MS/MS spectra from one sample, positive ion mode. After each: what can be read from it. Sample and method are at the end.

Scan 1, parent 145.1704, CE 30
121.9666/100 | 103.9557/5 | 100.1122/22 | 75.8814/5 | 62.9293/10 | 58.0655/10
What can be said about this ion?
Tentative composition C8H21N2+. Much of the strong signal is not assigned to this ion. The spectrum may be mixed. RT 770 s.

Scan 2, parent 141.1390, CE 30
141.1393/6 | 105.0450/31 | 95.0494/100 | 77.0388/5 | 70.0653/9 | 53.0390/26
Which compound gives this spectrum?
C8H17N2+; most likely C8H16N2 as [M+H]+. No structure assigned. Much of the strong signal is not assigned to this ion. The spectrum may be mixed. RT 770 s.

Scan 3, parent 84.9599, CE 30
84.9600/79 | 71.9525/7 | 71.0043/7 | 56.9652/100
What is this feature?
Likely inorganic or metal-containing ion. This scan alone may not settle the call. Estimated probability 0.78. RT 770 s.

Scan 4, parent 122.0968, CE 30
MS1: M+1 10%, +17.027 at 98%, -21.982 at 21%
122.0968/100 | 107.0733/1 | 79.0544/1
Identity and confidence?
C8H12N+; most likely C8H11N as [M+H]+. No structure assigned. This scan alone may not settle the call. Estimated probability 0.75. RT 771 s.
Assigned peaks: 79.0544 C6H7+ | 107.0733 C7H9N+• | 122.0968 precursor
Chance of each structure for C8H11N [M+H]+: 5-Ethyl-2-methylpyridine, CCc1ccc(C)nc1: 0.33 | 2,5-Xylidine, Cc1ccc(C)c(N)c1: 0.09 | 2,4,6-Trimethylpyridine, Cc1cc(C)nc(C)c1: 0.05 | not listed: 0.53

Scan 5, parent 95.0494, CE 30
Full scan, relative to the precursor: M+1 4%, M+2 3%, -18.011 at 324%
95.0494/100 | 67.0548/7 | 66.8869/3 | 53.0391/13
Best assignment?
Tentative composition C6H7O+. Estimated probability 0.89. RT 771 s.
Assigned peaks: 53.0391 C4H5+ | 67.0548 C5H7+ | 95.0494 precursor
Chance of each structure: 2-methyltricyclo[1.1.0.02,4]butane-1-carbaldehyde, CC12C3C1C32C=O as [M+H]+: 0.12 | 2-ethynylbut-3-enal, C#CC(C=C)C=O as [M+H]+: 0.07 | 5-Methylfurfuryl alcohol, Cc1ccc(CO)o1 as [M+H-H2O]+: 0.04 | not listed: 0.77

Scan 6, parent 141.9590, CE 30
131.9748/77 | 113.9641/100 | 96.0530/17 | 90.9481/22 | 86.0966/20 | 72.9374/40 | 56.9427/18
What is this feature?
Likely inorganic or metal-containing ion. Estimated probability 0.80. RT 771 s.

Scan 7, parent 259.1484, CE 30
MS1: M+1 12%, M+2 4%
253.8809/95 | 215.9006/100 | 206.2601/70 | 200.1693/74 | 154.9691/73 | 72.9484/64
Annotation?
Likely inorganic or metal-containing ion. This scan alone may not settle the call. Estimated probability 0.78. RT 772 s.

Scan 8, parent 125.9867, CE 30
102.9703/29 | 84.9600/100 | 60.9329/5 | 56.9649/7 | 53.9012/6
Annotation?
Likely inorganic or metal-containing ion. Estimated probability 0.65. RT 772 s.

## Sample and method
Species: Homo sapiens
Acquired on: Thermo Q Exactive Plus Orbitrap
Method: HILIC, positive mode
Material: jejunum lumen supernatant
Time: time point 12
Sample metadata: factor: Time point 12
Title: Metabolomics Analysis of Time-Series Gastrointestinal Lumen Samples
Repository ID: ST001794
